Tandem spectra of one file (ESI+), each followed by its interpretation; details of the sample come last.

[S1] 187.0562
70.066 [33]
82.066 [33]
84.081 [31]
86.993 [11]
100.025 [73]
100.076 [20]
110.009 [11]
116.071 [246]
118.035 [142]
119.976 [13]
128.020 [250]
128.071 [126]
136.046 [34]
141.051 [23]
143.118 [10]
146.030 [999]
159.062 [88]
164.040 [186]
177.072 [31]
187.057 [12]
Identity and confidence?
Probably not a sample metabolite as such: magnesium adduct ion, MgC5H11N2O4+. Confidence 0.79. It comes off at 3.7 min.

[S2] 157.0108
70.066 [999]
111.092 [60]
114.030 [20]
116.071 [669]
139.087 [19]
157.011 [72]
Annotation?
Unassigned. It comes off at 3.7 min.

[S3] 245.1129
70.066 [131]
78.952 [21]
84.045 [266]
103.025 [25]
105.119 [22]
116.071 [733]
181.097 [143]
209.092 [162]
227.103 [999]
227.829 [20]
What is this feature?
Tentatively Glu-Pro, NC(CCC(=O)O)C(=O)N1CCCC1C(=O)O or a related isomer (C10H16N2O5, [M+H]+). Class: Carboxylic acids and derivatives. Confidence 0.55. It comes off at 3.7 min.
Possible structures for C10H16N2O5 [M+H]+ (probability): Glu-Pro, NC(CCC(=O)O)C(=O)N1CCCC1C(=O)O 0.55 | not listed 0.45
Peaks: 70.066 = C4H8N+ | 84.045 = C4H6NO+ | 116.071 = C5H10NO2+ | 181.097 = C9H13N2O2+ | 209.092 = C10H13N2O3+ | 227.103 = C10H15N2O4+

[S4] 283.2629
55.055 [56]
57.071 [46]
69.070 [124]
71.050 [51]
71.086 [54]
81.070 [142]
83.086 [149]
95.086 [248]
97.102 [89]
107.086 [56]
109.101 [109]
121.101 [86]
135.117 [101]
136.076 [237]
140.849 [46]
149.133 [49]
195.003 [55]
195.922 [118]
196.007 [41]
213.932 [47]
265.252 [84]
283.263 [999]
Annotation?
C18H35O2+; most likely C18H34O2 as [M+H]+. No structure assigned. Confidence 0.76. It comes off at 3.7 min.
Peaks: 55.055 = C4H7+ | 57.071 = C4H9+ | 69.070 = C5H9+ | 71.050 = C4H7O+ | 71.086 = C5H11+ | 81.070 = C6H9+ | 83.086 = C6H11+ | 95.086 = C7H11+ | 97.102 = C7H13+ | 107.086 = C8H11+ | 109.101 = C8H13+ | 121.101 = C9H13+ | 135.117 = C10H15+ | 149.133 = C11H17+ | 265.252 = C18H33O+ | 283.263 = C18H35O2+ (precursor)

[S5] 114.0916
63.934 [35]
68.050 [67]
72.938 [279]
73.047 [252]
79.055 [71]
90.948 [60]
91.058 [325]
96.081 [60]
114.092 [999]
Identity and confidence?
C6H12NO+; most likely C6H11NO as [M+H]+. No structure assigned. It comes off at 3.8 min.

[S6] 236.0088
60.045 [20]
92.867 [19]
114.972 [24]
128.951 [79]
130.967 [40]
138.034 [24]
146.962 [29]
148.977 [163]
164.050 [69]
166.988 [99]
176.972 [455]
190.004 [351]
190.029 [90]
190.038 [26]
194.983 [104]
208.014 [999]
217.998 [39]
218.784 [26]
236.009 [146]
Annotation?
Likely inorganic or metal-containing ion. Confidence 0.80. It comes off at 3.8 min.

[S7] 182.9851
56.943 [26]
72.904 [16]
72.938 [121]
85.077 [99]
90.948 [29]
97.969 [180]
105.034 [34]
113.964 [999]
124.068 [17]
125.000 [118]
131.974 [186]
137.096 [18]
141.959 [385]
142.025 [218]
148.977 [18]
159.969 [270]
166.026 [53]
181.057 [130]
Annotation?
Likely inorganic or metal-containing ion. Confidence 0.80. It comes off at 3.8 min.

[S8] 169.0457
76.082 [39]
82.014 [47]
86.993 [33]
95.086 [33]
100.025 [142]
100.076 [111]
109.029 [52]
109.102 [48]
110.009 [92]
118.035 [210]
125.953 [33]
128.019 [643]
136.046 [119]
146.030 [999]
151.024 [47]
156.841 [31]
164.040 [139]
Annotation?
Probably not a sample metabolite as such: magnesium adduct ion, MgC5H9N2O3+. Confidence 0.85. It comes off at 3.8 min.

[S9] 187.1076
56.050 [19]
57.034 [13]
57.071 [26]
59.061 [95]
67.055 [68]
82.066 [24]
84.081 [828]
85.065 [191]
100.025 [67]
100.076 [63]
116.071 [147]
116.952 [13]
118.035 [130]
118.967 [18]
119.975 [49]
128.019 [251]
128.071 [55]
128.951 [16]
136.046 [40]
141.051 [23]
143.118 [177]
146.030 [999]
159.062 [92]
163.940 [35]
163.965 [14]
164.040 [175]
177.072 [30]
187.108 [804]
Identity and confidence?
Ion formula probably C8H15N2O3+. This spectrum alone may not be enough to confirm it. It comes off at 3.8 min.

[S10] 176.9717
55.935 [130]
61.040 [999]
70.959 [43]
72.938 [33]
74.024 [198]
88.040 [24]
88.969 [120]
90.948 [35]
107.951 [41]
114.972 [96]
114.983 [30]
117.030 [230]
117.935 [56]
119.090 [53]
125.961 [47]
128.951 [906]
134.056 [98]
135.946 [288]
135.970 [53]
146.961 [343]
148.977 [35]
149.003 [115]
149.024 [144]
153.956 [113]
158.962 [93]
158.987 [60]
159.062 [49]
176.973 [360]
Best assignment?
Likely inorganic or metal-containing ion. Confidence 0.80. It comes off at 3.8 min.

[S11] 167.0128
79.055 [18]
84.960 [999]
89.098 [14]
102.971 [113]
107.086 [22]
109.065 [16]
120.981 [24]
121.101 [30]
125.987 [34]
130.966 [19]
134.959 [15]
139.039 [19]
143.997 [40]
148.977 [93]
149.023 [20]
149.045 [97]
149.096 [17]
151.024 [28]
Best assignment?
Probably not a sample metabolite as such: calcium adduct ion, CaC5H7N2O2+. Confidence 0.51. It comes off at 3.9 min.

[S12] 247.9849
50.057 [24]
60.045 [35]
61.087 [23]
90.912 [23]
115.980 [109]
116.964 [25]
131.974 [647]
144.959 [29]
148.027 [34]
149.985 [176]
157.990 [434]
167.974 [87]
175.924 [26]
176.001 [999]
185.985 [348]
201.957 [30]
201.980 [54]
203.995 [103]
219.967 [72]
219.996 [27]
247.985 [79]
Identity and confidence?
Probably not a sample metabolite as such: iron adduct ion, FeC6H10NO6+. Confidence 0.85. It comes off at 3.9 min.

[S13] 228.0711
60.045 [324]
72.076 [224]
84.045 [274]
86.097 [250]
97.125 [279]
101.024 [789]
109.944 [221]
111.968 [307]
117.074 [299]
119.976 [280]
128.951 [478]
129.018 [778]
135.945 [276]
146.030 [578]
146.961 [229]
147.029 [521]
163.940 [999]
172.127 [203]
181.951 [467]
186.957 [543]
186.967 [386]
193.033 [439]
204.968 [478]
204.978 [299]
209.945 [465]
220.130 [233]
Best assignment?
The ion is C6H14NO8+. It comes off at 3.9 min.

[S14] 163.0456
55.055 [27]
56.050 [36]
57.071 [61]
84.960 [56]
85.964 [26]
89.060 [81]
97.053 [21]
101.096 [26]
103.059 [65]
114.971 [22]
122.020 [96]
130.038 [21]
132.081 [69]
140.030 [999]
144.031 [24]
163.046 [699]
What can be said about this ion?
Not annotated. It comes off at 3.9 min.

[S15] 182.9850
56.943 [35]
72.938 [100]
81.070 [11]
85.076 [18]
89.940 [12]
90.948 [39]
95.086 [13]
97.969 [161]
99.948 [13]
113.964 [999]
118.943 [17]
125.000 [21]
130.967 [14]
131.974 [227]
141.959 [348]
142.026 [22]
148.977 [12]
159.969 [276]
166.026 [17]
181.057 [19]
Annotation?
Likely inorganic or metal-containing ion. Confidence 0.80. It comes off at 4.0 min.

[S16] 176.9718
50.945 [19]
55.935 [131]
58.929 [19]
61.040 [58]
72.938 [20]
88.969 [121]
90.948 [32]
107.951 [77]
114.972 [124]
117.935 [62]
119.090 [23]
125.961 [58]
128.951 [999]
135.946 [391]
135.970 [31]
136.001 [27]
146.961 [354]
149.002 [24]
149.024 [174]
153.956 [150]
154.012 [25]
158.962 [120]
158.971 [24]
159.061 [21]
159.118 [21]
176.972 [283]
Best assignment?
Likely inorganic or metal-containing ion. Confidence 0.80. It comes off at 4.0 min.

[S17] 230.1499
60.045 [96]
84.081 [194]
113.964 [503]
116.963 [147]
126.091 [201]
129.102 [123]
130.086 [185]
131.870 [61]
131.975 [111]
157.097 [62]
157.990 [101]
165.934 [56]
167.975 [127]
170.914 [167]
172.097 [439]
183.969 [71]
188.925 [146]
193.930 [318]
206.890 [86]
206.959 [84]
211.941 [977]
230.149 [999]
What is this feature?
C10H20N3O3+; most likely C10H19N3O3 as [M+H]+. No structure assigned. It comes off at 4.0 min.

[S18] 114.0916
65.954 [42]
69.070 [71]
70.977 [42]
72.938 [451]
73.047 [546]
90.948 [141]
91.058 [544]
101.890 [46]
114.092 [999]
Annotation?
The ion is C6H12NO+. This scan alone may not settle the call. Some main peaks are unassigned, so the spectrum may be mixed. It comes off at 4.0 min.

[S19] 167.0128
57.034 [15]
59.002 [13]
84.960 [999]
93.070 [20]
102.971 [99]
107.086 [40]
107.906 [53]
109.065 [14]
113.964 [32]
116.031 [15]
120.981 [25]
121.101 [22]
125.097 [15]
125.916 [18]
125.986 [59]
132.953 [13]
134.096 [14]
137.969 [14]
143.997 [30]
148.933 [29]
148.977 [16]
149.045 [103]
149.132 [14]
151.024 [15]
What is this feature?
Likely inorganic or metal-containing ion. This scan alone may not settle the call. Confidence 0.78. It comes off at 4.0 min.

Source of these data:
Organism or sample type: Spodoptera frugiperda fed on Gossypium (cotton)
MS platform: Q Exactive
Preparation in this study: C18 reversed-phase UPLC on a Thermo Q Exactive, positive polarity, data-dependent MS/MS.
Sample: material: larval midgut content; method: C18 reversed phase UPLC, positive mode, Q Exactive
Dataset: Massive Cotton pos gutcontent faeces
